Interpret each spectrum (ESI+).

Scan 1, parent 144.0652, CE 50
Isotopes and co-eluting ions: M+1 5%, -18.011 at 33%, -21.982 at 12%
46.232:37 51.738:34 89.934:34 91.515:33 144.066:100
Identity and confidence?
Ion formula C6H10NO3+; adduct and structure open. This scan alone may not settle the call. Much of the strong signal is not assigned to this ion. Elutes at 38 s.

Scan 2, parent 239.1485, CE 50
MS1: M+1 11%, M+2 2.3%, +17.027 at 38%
61.496:14 84.461:10 89.060:100[C4H9O2+] 133.086:17[C6H13O3+]
What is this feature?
[M+H]+ of C10H22O6; best candidate, uncertain: pentaethylene glycol, OCCOCCOCCOCCOCCO. This scan alone may not settle the call. Estimated probability 0.61. Elutes at 39 s.
Chance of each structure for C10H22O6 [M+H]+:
pentaethylene glycol, OCCOCCOCCOCCOCCO: 61%
other: 39%

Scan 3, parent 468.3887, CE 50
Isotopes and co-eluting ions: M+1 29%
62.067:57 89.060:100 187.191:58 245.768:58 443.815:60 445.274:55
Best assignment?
Tentative composition C24H54NO7+. This scan alone may not settle the call. Much of the strong signal is not assigned to this ion. Elutes at 39 s.

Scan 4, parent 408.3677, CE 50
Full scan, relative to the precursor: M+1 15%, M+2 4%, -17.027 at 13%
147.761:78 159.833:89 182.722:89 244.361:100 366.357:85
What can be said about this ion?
Tentative composition C22H50NO5+. This scan alone may not settle the call. Much of the strong signal is not assigned to this ion. Elutes at 39 s.

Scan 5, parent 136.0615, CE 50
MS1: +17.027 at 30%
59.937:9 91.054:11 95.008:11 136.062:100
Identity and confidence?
Tentative composition C5H6N5+. Elutes at 39 s.

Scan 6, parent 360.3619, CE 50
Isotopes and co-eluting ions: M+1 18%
91.054:100[C7H7+] 139.236:32 268.300:48[C18H38N+ (C7H8 lost)] 360.361:99[C25H46N+ (precursor)]
Identity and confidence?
[M]+ of C25H46N: Cetalkonium, CCCCCCCCCCCCCCCC[N+](C)(C)Cc1ccccc1, or an isomer much like it. Class: Benzene and substituted derivatives. Estimated probability 0.95. Elutes at 39 s.
Chance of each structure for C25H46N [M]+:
Cetalkonium, CCCCCCCCCCCCCCCC[N+](C)(C)Cc1ccccc1: 47%
other: 53%

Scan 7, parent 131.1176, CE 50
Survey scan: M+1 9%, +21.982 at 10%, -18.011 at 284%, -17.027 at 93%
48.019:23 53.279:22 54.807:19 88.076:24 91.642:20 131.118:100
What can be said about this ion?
Ion formula C6H15N2O+; adduct and structure open. This scan alone may not settle the call. Elutes at 39 s.

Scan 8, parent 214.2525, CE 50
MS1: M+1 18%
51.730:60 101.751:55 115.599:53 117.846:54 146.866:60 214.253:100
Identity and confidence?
Tentative composition C14H32N+. This scan alone may not settle the call. Much of the strong signal is not assigned to this ion. Elutes at 39 s.

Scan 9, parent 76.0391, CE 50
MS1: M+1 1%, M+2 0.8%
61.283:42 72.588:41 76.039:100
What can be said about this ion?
Tentative composition C2H6NO2+. This scan alone may not settle the call. Elutes at 40 s.

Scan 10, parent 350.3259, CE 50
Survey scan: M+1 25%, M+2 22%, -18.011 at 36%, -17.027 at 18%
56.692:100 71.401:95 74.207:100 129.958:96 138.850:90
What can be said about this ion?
Ion formula C19H44NO4+; adduct and structure open. This ion alone may not settle the call. Much of the strong signal is not assigned to this ion. Elutes at 40 s.

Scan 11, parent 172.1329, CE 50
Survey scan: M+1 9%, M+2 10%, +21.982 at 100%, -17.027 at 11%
50.749:18 67.054:100[C5H7+] 74.640:19 109.102:59[C8H13+ (CH5NO2 lost)] 138.374:18
What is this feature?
Ion formula C9H18NO2+; adduct and structure open. Estimated probability 1.00. Elutes at 41 s.

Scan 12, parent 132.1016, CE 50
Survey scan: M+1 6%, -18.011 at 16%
40.896:8 44.049:16[C2H6N+ (C4H8O2 lost)] 46.508:7 51.463:8 70.318:8 71.774:8 79.297:7 83.977:9 86.096:100[C5H12N+ (CH2O2 lost)] 93.794:9 93.828:8
Best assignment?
C6H14NO2+; most likely C6H13NO2 as [M+H]+. No structure assigned. Class: Carboxylic acids and derivatives. Estimated probability 0.85. Elutes at 41 s.
Chance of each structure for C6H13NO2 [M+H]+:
Isoleucine, CCC(C)C(N)C(=O)O: 30%
Leucine, CC(C)CC(N)C(=O)O: 4%
other: 66%

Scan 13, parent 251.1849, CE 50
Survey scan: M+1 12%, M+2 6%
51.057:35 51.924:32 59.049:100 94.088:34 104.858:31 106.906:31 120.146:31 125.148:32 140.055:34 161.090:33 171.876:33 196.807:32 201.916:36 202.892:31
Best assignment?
Tentative composition C12H27O5+. This scan alone may not settle the call. Much of the strong signal is not assigned to this ion. Elutes at 41 s.

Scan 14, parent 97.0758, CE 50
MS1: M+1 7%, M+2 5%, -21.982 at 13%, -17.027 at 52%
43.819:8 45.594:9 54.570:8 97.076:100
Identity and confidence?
Ion formula C5H9N2+; adduct and structure open. This scan alone may not settle the call. Elutes at 41 s.

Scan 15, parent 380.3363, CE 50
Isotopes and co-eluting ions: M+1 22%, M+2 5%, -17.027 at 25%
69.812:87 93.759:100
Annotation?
Tentative composition C20H46NO5+. This scan alone may not settle the call. Much of the strong signal is not assigned to this ion. Elutes at 41 s.

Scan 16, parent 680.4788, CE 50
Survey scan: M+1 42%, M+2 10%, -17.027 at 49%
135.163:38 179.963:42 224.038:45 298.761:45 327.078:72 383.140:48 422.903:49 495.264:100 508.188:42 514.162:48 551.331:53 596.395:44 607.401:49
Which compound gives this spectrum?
Ion formula C42H67NO4P+; adduct and structure open. This scan alone may not settle the call. Elutes at 41 s.

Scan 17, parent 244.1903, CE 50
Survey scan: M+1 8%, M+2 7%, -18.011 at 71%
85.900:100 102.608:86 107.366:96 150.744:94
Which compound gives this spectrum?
Ion formula C13H26NO3+; adduct and structure open. This scan alone may not settle the call. Much of the strong signal is not assigned to this ion. Elutes at 41 s.

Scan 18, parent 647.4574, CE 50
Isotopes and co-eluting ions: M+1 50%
71.941:4 91.054:5[C7H7+] 95.049:5 105.070:3[C8H9+] 119.085:3[C9H11+] 132.094:2 147.117:27[C11H15+] 235.052:23[C12H12O3P+] 291.114:12[C16H20O3P+] 347.178:11[C20H28O3P+] 385.228:2 441.292:15 591.396:5[C38H56O3P+ (C4H8 lost)] 647.458:100[C42H64O3P+ (precursor)]
What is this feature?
[M+H]+ of C42H63O3P; best candidate, uncertain: Irgafos 168, CC(C)(C)c1ccc(OP(Oc2ccc(C(C)(C)C)cc2C(C)(C)C)Oc2ccc(C(C)(C)C)cc2C(C)(C)C)c(C(C)(C)C)c1. Class: Benzene and substituted derivatives. Estimated probability 0.59. Elutes at 42 s.
Chance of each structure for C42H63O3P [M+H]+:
Irgafos 168, CC(C)(C)c1ccc(OP(Oc2ccc(C(C)(C)C)cc2C(C)(C)C)Oc2ccc(C(C)(C)C)cc2C(C)(C)C)c(C(C)(C)C)c1: 59%
tris(3,5-ditert-butylphenyl) phosphite, CC(C)(C)c1cc(OP(Oc2cc(C(C)(C)C)cc(C(C)(C)C)c2)Oc2cc(C(C)(C)C)cc(C(C)(C)C)c2)cc(C(C)(C)C)c1: 3%
tris(2,5-ditert-butylphenyl) phosphite, CC(C)(C)c1ccc(C(C)(C)C)c(OP(Oc2cc(C(C)(C)C)ccc2C(C)(C)C)Oc2cc(C(C)(C)C)ccc2C(C)(C)C)c1: 3%
other: 35%

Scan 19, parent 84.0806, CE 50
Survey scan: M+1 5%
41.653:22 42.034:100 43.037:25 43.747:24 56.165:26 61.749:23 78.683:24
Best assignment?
Ion formula C5H10N+; adduct and structure open. May be an in-source fragment. Elutes at 42 s.

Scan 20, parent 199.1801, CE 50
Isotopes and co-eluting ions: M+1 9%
74.096:100[C4H12N+] 80.558:21 86.413:23 181.688:19
Identity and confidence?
C11H23N2O+; most likely C11H22N2O as [M+H]+. No structure assigned. This scan alone may not settle the call. Estimated probability 0.79. Elutes at 42 s.
Chance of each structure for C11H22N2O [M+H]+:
3-cyclohexyl-1,1-diethylurea, CCN(CC)C(=O)NC1CCCCC1: 34%
other: 66%

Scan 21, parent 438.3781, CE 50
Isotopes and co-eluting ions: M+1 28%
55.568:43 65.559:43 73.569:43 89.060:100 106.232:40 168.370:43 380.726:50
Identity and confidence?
Ion formula C23H52NO6+; adduct and structure open. This scan alone may not settle the call. Much of the strong signal is not assigned to this ion. Elutes at 42 s.

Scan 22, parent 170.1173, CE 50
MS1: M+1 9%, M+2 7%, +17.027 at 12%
55.054:60[C4H7+] 63.756:55 88.507:57 93.058:56[C6H7N+•] 107.085:100[C8H11+ (CH5NO2 lost)] 151.583:54
Annotation?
Ion formula C9H16NO2+; adduct and structure open. Estimated probability 0.99. Elutes at 42 s.

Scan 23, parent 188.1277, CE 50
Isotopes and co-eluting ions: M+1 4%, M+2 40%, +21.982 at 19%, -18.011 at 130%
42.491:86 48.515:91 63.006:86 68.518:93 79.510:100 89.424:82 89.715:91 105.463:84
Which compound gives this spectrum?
Tentative composition C9H18NO3+. This scan alone may not settle the call. Much of the strong signal is not assigned to this ion. Elutes at 42 s.

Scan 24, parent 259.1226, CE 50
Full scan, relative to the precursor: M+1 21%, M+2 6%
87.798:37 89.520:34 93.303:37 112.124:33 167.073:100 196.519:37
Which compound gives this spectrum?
Tentative composition C18H15N2+. This scan alone may not settle the call. Much of the strong signal is not assigned to this ion. Elutes at 42 s.

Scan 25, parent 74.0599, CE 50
46.065:100[C2H8N+ (CO lost)] 57.070:9 74.060:19[C3H8NO+ (precursor)]
What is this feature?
C3H8NO+; most likely C3H7NO as [M+H]+. No structure assigned. Estimated probability 0.98. The spectrum may be mixed. Elutes at 42 s.
Chance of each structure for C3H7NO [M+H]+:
Dimethylformamide, CN(C)C=O: 49%
N-Methylacetamide, CNC(C)=O: 11%
other: 40%

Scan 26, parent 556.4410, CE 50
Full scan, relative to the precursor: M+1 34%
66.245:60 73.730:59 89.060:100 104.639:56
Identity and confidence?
Ion formula C28H62NO9+; adduct and structure open. This scan alone may not settle the call. Much of the strong signal is not assigned to this ion. Elutes at 42 s.

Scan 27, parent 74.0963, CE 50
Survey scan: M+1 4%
46.065:10[C2H8N+ (C2H4 lost)] 57.070:1[C4H9+ (NH3 lost)] 74.096:100[C4H12N+ (precursor)]
Best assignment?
Ion formula C4H12N+; adduct and structure open. Class: Organonitrogen compounds. May be an in-source fragment. Estimated probability 1.00. Elutes at 43 s.

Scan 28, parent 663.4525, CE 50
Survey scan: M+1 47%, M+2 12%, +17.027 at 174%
91.054:5[C7H7+] 147.117:6[C11H15+] 251.047:16[C12H12O4P+] 327.078:76[C18H16O4P+] 383.140:45[C22H24O4P+] 439.203:45[C26H32O4P+] 495.266:100[C30H40O4P+] 551.328:32[C34H48O4P+] 607.390:5[C38H56O4P+ (C4H8 lost)]
What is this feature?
[M+H]+ of C42H63O4P; probably Tris(2,4-di-tert-butylphenyl)phosphate, CC(C)(C)c1ccc(OP(=O)(Oc2ccc(C(C)(C)C)cc2C(C)(C)C)Oc2ccc(C(C)(C)C)cc2C(C)(C)C)c(C(C)(C)C)c1 or a near isomer. Class: Organic phosphoric acids and derivatives. Estimated probability 0.79. Elutes at 43 s.
Chance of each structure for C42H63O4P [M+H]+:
Tris(2,4-di-tert-butylphenyl)phosphate, CC(C)(C)c1ccc(OP(=O)(Oc2ccc(C(C)(C)C)cc2C(C)(C)C)Oc2ccc(C(C)(C)C)cc2C(C)(C)C)c(C(C)(C)C)c1: 46%
tris(3,5-ditert-butylphenyl) phosphate, CC(C)(C)c1cc(OP(=O)(Oc2cc(C(C)(C)C)cc(C(C)(C)C)c2)Oc2cc(C(C)(C)C)cc(C(C)(C)C)c2)cc(C(C)(C)C)c1: 5%
tris[2-(2,4,4-trimethylpentan-2-yl)phenyl] phosphate, CC(C)(C)CC(C)(C)c1ccccc1OP(=O)(Oc1ccccc1C(C)(C)CC(C)(C)C)Oc1ccccc1C(C)(C)CC(C)(C)C: 5%
other: 44%

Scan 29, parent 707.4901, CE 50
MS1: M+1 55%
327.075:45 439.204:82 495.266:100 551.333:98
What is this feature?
Tentative composition C35H72NaO12+. This ion alone may not settle the call. Much of the strong signal is not assigned to this ion. Elutes at 43 s.

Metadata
Organism: Homo sapiens (uninfected)
MS platform: Thermo Orbitrap Exploris 240
Health: uninfected
Time: 12 h
Material: red blood cells
Treatment: vehicle (DMSO)
Sample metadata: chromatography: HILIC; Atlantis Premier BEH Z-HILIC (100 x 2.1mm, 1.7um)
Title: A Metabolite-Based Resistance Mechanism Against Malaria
